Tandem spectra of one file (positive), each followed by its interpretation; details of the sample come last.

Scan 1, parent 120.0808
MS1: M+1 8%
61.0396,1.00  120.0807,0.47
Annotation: Tentative composition C8H10N+. Possibly formed in the source. Some main peaks are unassigned, so the spectrum may be mixed. Elutes at 169 s. Collision energy 35.

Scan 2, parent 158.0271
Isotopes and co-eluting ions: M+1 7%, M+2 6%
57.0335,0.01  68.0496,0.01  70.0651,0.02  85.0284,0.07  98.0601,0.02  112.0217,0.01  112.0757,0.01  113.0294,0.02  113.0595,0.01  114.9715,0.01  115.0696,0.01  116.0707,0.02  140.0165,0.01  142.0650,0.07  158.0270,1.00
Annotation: Tentative composition C6H8NO2S+. Elutes at 168 s. Collision energy 35.
Peak assignments: 158.0270 C6H8NO2S+ (precursor) | 140.0165 C6H6NOS+ (H2O lost) | 112.0217 C5H6NS+ (CH2O2 lost) | 98.0601 C5H8NO+ (COS lost) | 85.0284 C4H5O2+ (C2H3NS lost) | 70.0651 C4H8N+ (C2O2S lost) | 68.0496 C4H6N+ (C2H2O2S lost) | 57.0335 C3H5O+

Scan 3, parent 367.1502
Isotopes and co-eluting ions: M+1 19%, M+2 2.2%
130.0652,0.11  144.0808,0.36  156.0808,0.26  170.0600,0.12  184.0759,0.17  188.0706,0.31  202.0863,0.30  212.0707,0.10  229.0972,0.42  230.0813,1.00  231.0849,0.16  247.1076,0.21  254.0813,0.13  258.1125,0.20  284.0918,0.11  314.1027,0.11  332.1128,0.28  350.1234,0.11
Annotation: Likely 1-beta-D-Glucopyranosyl-L-tryptophan, NC(Cc1cn(C2OC(CO)C(O)C(O)C2O)c2ccccc12)C(=O)O or a close isomer (C17H22N2O7, [M+H]+). Elutes at 167 s. Collision energy 35.
Candidates for C17H22N2O7 [M+H]+, with the chance of each: Tryptophan 2-C-mannoside, NC(Cc1c(C2OC(CO)C(O)C(O)C2O)[nH]c2ccccc12)C(=O)O, p=0.30 | O=C(O)C1Cc2c([nH]c3ccccc23)C(C(O)C(O)C(O)C(O)CO)N1, p=0.12 | 1-beta-D-Glucopyranosyl-L-tryptophan, NC(Cc1cn(C2OC(CO)C(O)C(O)C2O)c2ccccc12)C(=O)O, p=0.10 | none of these, p=0.48
Peak assignments: 350.1234 C17H20NO7+ (NH3 lost) | 332.1128 C17H18NO6+ (H2O + NH3 lost) | 314.1027 C17H16NO5+ (2 H2O + NH3 lost) | 284.0918 C16H14NO4+ (CH9NO3 lost) | 258.1125 C15H16NO3+ | 254.0813 C15H12NO3+ | 247.1076 C13H15N2O3+ | 230.0813 C13H12NO3+ | 229.0972 C13H13N2O2+ | 202.0863 C12H12NO2+ | 188.0706 C11H10NO2+ | 184.0759 C12H10NO+ | 170.0600 C11H8NO+ | 156.0808 C11H10N+ | 144.0808 C10H10N+ | 130.0652 C9H8N+

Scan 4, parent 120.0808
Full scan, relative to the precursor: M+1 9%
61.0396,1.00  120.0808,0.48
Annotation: Tentative composition C8H10N+. Possibly formed in the source. Some main peaks are unassigned, so the spectrum may be mixed. Elutes at 168 s. Collision energy 35.

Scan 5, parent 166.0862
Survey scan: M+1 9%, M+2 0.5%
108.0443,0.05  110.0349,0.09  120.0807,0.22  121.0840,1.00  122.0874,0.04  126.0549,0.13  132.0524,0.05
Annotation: The ion is C9H12NO2+. Some main peaks are unassigned, so the spectrum may be mixed. Elutes at 170 s. Collision energy 35.

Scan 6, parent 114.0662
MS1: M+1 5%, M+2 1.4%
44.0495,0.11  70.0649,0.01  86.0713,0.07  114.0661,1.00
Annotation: Likely formula C4H7N3O ([M+H]+, ion C4H8N3O+). Elutes at 168 s. Collision energy 35.
Candidates for C4H7N3O [M+H]+, with the chance of each: Creatinine, CN1CC(=O)NC1=N, p=0.36 | none of these, p=0.64
Peak assignments: 114.0661 C4H8N3O+ (precursor) | 86.0713 C3H8N3+ (CO lost) | 44.0495 C2H6N+ (C2H2N2O lost)

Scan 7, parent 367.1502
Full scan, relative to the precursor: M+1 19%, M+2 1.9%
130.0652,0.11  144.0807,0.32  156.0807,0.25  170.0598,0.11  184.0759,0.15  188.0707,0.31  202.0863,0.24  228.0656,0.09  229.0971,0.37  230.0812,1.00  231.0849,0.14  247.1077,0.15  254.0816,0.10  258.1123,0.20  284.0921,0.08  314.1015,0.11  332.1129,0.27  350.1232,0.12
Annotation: Likely 1-beta-D-Glucopyranosyl-L-tryptophan, NC(Cc1cn(C2OC(CO)C(O)C(O)C2O)c2ccccc12)C(=O)O or a close isomer (C17H22N2O7, [M+H]+). Elutes at 168 s. Collision energy 35.
Candidates for C17H22N2O7 [M+H]+, with the chance of each: Tryptophan 2-C-mannoside, NC(Cc1c(C2OC(CO)C(O)C(O)C2O)[nH]c2ccccc12)C(=O)O, p=0.30 | O=C(O)C1Cc2c([nH]c3ccccc23)C(C(O)C(O)C(O)C(O)CO)N1, p=0.12 | 1-beta-D-Glucopyranosyl-L-tryptophan, NC(Cc1cn(C2OC(CO)C(O)C(O)C2O)c2ccccc12)C(=O)O, p=0.10 | none of these, p=0.48
Peak assignments: 350.1232 C17H20NO7+ (NH3 lost) | 332.1129 C17H18NO6+ (H2O + NH3 lost) | 314.1015 C17H16NO5+ (2 H2O + NH3 lost) | 284.0921 C16H14NO4+ (CH9NO3 lost) | 258.1123 C15H16NO3+ | 254.0816 C15H12NO3+ | 247.1077 C13H15N2O3+ | 230.0812 C13H12NO3+ | 229.0971 C13H13N2O2+ | 202.0863 C12H12NO2+ | 188.0707 C11H10NO2+ | 184.0759 C12H10NO+ | 170.0598 C11H8NO+ | 156.0807 C11H10N+ | 144.0807 C10H10N+ | 130.0652 C9H8N+

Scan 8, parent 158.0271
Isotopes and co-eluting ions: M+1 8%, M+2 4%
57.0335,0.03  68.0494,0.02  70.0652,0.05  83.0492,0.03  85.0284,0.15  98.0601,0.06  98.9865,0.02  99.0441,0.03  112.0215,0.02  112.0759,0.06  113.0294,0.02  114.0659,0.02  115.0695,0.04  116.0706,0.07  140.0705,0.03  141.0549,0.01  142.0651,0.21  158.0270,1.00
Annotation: Tentative composition C6H8NO2S+. Elutes at 171 s. Collision energy 35.

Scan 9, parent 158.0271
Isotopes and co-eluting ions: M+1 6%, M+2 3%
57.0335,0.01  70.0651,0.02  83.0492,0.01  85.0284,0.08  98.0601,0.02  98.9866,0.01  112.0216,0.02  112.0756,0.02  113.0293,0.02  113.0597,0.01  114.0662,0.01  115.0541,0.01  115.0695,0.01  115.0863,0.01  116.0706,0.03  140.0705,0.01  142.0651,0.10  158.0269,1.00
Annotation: Tentative composition C6H8NO2S+. Elutes at 169 s. Collision energy 35.
Peak assignments: 158.0269 C6H8NO2S+ (precursor) | 112.0216 C5H6NS+ (CH2O2 lost) | 98.0601 C5H8NO+ (COS lost) | 85.0284 C4H5O2+ (C2H3NS lost) | 83.0492 C5H7O+ (CHNOS lost) | 70.0651 C4H8N+ (C2O2S lost) | 57.0335 C3H5O+

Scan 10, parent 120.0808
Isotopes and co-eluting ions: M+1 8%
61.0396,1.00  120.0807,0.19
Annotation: The ion is C8H10N+. A better scan would help confirm this. Some main peaks are unassigned, so the spectrum may be mixed. Elutes at 171 s. Collision energy 35.

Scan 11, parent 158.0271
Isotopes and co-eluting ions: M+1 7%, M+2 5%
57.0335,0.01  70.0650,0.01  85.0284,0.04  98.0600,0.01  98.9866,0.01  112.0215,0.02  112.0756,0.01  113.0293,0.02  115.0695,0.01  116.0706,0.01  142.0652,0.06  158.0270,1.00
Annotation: Tentative composition C6H8NO2S+. Elutes at 167 s. Collision energy 35.
Peak assignments: 158.0270 C6H8NO2S+ (precursor) | 112.0215 C5H6NS+ (CH2O2 lost) | 98.0600 C5H8NO+ (COS lost) | 85.0284 C4H5O2+ (C2H3NS lost) | 70.0650 C4H8N+ (C2O2S lost) | 57.0335 C3H5O+

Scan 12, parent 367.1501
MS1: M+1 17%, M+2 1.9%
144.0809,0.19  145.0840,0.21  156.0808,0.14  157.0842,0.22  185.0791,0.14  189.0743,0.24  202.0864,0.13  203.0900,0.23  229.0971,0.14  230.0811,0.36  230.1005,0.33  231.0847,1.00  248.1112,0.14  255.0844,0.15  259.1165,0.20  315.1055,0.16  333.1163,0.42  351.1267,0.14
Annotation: Tentative composition C17H23N2O7+. Elutes at 171 s. Collision energy 35.

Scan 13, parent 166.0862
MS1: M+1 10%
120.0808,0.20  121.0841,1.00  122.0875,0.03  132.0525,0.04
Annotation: The ion is C9H12NO2+. Some main peaks are unassigned, so the spectrum may be mixed. Elutes at 168 s. Collision energy 35.

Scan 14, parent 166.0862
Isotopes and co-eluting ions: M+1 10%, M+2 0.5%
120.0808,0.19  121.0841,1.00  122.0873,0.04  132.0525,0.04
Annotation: The ion is C9H12NO2+. Some main peaks are unassigned, so the spectrum may be mixed. Elutes at 167 s. Collision energy 35.

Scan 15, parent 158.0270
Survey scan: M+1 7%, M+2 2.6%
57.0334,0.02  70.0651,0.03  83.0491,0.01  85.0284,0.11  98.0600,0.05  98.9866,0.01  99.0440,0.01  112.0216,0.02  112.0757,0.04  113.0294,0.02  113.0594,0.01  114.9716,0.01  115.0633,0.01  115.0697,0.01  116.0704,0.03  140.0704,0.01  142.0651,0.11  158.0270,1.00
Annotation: Tentative composition C6H8NO2S+. Elutes at 170 s. Collision energy 35.
Peak assignments: 158.0270 C6H8NO2S+ (precursor) | 112.0216 C5H6NS+ (CH2O2 lost) | 99.0440 C5H7O2+ (CHNS lost) | 98.0600 C5H8NO+ (COS lost) | 85.0284 C4H5O2+ (C2H3NS lost) | 83.0491 C5H7O+ (CHNOS lost) | 70.0651 C4H8N+ (C2O2S lost) | 57.0334 C3H5O+

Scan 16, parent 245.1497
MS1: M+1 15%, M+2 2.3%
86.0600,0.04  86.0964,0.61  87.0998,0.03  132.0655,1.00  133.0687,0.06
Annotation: Likely CC(C)CC(N)C(=O)N1CC(O)CC1C(=O)O or a close isomer (C11H20N2O4, [M+H]+). Likely class: Carboxylic acids and derivatives. Elutes at 171 s. Collision energy 35.
Candidates for C11H20N2O4 [M+H]+, with the chance of each: CC(C)CC(N)C(=O)N1CC(O)CC1C(=O)O, p=0.70 | isoleucyl-hydroxyproline, CCC(C)C(N)C(=O)N1CC(O)CC1C(=O)O, p=0.13 | none of these, p=0.17
Peak assignments: 132.0655 C5H10NO3+ | 86.0964 C5H12N+

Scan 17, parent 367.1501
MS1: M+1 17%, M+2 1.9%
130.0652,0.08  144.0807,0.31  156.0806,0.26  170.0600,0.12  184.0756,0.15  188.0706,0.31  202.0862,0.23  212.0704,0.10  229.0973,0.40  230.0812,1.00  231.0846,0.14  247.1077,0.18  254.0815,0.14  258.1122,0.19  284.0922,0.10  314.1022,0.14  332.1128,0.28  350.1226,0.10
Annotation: Likely 1-beta-D-Glucopyranosyl-L-tryptophan, NC(Cc1cn(C2OC(CO)C(O)C(O)C2O)c2ccccc12)C(=O)O or a close isomer (C17H22N2O7, [M+H]+). Elutes at 171 s. Collision energy 35.
Candidates for C17H22N2O7 [M+H]+, with the chance of each: Tryptophan 2-C-mannoside, NC(Cc1c(C2OC(CO)C(O)C(O)C2O)[nH]c2ccccc12)C(=O)O, p=0.30 | O=C(O)C1Cc2c([nH]c3ccccc23)C(C(O)C(O)C(O)C(O)CO)N1, p=0.12 | 1-beta-D-Glucopyranosyl-L-tryptophan, NC(Cc1cn(C2OC(CO)C(O)C(O)C2O)c2ccccc12)C(=O)O, p=0.10 | none of these, p=0.48
Peak assignments: 350.1226 C17H20NO7+ (NH3 lost) | 332.1128 C17H18NO6+ (H2O + NH3 lost) | 314.1022 C17H16NO5+ (2 H2O + NH3 lost) | 284.0922 C16H14NO4+ (CH9NO3 lost) | 258.1122 C15H16NO3+ | 254.0815 C15H12NO3+ | 247.1077 C13H15N2O3+ | 230.0812 C13H12NO3+ | 229.0973 C13H13N2O2+ | 202.0862 C12H12NO2+ | 188.0706 C11H10NO2+ | 184.0756 C12H10NO+ | 170.0600 C11H8NO+ | 156.0806 C11H10N+ | 144.0807 C10H10N+ | 130.0652 C9H8N+

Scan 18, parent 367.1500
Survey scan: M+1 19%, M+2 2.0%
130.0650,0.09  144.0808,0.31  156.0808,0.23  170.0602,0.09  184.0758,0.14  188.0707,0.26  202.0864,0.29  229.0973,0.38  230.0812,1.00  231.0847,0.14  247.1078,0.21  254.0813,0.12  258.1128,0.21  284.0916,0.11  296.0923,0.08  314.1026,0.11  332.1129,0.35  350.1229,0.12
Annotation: Likely 1-beta-D-Glucopyranosyl-L-tryptophan, NC(Cc1cn(C2OC(CO)C(O)C(O)C2O)c2ccccc12)C(=O)O or a close isomer (C17H22N2O7, [M+H]+). Elutes at 170 s. Collision energy 35.
Candidates for C17H22N2O7 [M+H]+, with the chance of each: Tryptophan 2-C-mannoside, NC(Cc1c(C2OC(CO)C(O)C(O)C2O)[nH]c2ccccc12)C(=O)O, p=0.30 | O=C(O)C1Cc2c([nH]c3ccccc23)C(C(O)C(O)C(O)C(O)CO)N1, p=0.12 | 1-beta-D-Glucopyranosyl-L-tryptophan, NC(Cc1cn(C2OC(CO)C(O)C(O)C2O)c2ccccc12)C(=O)O, p=0.10 | none of these, p=0.48
Peak assignments: 350.1229 C17H20NO7+ (NH3 lost) | 332.1129 C17H18NO6+ (H2O + NH3 lost) | 314.1026 C17H16NO5+ (2 H2O + NH3 lost) | 296.0923 C17H14NO4+ (H9NO3 lost) | 284.0916 C16H14NO4+ (CH9NO3 lost) | 258.1128 C15H16NO3+ | 254.0813 C15H12NO3+ | 247.1078 C13H15N2O3+ | 230.0812 C13H12NO3+ | 229.0973 C13H13N2O2+ | 202.0864 C12H12NO2+ | 188.0707 C11H10NO2+ | 184.0758 C12H10NO+ | 170.0602 C11H8NO+ | 156.0808 C11H10N+ | 144.0808 C10H10N+ | 130.0650 C9H8N+

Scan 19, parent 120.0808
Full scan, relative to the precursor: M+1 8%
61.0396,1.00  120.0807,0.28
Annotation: Tentative composition C8H10N+. Possibly formed in the source. Some main peaks are unassigned, so the spectrum may be mixed. Elutes at 170 s. Collision energy 35.

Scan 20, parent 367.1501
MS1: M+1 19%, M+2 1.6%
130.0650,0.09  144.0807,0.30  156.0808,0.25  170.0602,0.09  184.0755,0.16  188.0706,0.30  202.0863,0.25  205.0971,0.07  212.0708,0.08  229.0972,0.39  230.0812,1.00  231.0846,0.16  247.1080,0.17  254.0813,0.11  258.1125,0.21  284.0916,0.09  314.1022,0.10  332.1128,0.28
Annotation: Likely 1-beta-D-Glucopyranosyl-L-tryptophan, NC(Cc1cn(C2OC(CO)C(O)C(O)C2O)c2ccccc12)C(=O)O or a close isomer (C17H22N2O7, [M+H]+). Elutes at 169 s. Collision energy 35.
Candidates for C17H22N2O7 [M+H]+, with the chance of each: Tryptophan 2-C-mannoside, NC(Cc1c(C2OC(CO)C(O)C(O)C2O)[nH]c2ccccc12)C(=O)O, p=0.30 | O=C(O)C1Cc2c([nH]c3ccccc23)C(C(O)C(O)C(O)C(O)CO)N1, p=0.12 | 1-beta-D-Glucopyranosyl-L-tryptophan, NC(Cc1cn(C2OC(CO)C(O)C(O)C2O)c2ccccc12)C(=O)O, p=0.10 | none of these, p=0.48
Peak assignments: 332.1128 C17H18NO6+ (H2O + NH3 lost) | 314.1022 C17H16NO5+ (2 H2O + NH3 lost) | 284.0916 C16H14NO4+ (CH9NO3 lost) | 258.1125 C15H16NO3+ | 254.0813 C15H12NO3+ | 247.1080 C13H15N2O3+ | 230.0812 C13H12NO3+ | 229.0972 C13H13N2O2+ | 205.0971 C11H13N2O2+ | 202.0863 C12H12NO2+ | 188.0706 C11H10NO2+ | 184.0755 C12H10NO+ | 170.0602 C11H8NO+ | 156.0808 C11H10N+ | 144.0807 C10H10N+ | 130.0650 C9H8N+

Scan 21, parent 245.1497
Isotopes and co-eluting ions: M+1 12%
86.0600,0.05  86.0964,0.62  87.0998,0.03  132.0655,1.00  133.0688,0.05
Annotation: Likely CC(C)CC(N)C(=O)N1CC(O)CC1C(=O)O or a close isomer (C11H20N2O4, [M+H]+). Likely class: Carboxylic acids and derivatives. Elutes at 169 s. Collision energy 35.
Candidates for C11H20N2O4 [M+H]+, with the chance of each: CC(C)CC(N)C(=O)N1CC(O)CC1C(=O)O, p=0.70 | isoleucyl-hydroxyproline, CCC(C)C(N)C(=O)N1CC(O)CC1C(=O)O, p=0.13 | none of these, p=0.17
Peak assignments: 132.0655 C5H10NO3+ | 86.0964 C5H12N+ | 86.0600 C4H8NO+

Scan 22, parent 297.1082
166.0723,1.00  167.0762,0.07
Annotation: The ion is C13H17N2O6+. A better scan would help confirm this. Elutes at 168 s. Collision energy 35.

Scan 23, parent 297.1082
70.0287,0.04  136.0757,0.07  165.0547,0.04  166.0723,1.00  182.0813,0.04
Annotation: The ion is C13H17N2O6+. A better scan would help confirm this. Elutes at 167 s. Collision energy 35.

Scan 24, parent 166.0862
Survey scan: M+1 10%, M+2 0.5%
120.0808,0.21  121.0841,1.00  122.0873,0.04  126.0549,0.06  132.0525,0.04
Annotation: The ion is C9H12NO2+. Some main peaks are unassigned, so the spectrum may be mixed. Elutes at 169 s. Collision energy 35.

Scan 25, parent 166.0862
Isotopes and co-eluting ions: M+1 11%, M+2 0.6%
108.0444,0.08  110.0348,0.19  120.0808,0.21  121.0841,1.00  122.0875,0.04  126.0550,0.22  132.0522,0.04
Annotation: The ion is C9H12NO2+. Some main peaks are unassigned, so the spectrum may be mixed. Elutes at 171 s. Collision energy 35.

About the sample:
MS platform: Thermo Orbitrap Exploris 480
Run type: pooled QC
Sample: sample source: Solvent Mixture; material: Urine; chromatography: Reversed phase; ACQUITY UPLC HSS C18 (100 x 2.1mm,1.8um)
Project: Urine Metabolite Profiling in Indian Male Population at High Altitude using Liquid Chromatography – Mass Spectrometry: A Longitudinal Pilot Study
